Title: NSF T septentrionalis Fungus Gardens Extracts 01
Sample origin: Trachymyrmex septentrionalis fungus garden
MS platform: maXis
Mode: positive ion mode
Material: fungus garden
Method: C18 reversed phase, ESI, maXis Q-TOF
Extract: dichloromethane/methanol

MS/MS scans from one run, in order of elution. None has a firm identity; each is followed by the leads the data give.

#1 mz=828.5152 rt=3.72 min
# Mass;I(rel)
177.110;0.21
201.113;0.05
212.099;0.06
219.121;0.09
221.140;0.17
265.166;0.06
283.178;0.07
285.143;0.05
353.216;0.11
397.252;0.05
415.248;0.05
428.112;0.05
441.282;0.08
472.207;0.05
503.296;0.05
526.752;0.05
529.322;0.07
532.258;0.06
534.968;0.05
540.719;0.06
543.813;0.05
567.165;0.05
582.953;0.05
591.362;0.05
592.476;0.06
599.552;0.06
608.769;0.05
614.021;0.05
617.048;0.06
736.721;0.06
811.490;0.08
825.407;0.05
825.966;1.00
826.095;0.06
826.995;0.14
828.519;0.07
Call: Tentative composition C36H78NO19+. A better scan would help confirm this. Much of the strong signal is not assigned to this ion.

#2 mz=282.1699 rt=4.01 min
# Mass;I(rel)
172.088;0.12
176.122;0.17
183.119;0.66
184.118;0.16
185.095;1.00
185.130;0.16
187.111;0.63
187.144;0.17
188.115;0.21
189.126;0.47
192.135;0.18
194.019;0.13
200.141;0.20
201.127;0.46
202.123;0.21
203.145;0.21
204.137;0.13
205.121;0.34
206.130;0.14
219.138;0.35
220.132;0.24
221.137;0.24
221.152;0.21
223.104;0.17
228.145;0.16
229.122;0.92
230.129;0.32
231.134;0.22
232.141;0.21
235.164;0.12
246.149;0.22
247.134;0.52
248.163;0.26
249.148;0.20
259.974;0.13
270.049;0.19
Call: The ion is C15H24NO4+.

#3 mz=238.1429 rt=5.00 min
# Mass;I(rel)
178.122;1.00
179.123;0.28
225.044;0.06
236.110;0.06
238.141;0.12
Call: Tentative composition C13H20NO3+.
Peak formulas, by exact mass: m/z 178.122 C11H16NO+ (loss of C2H4O2)
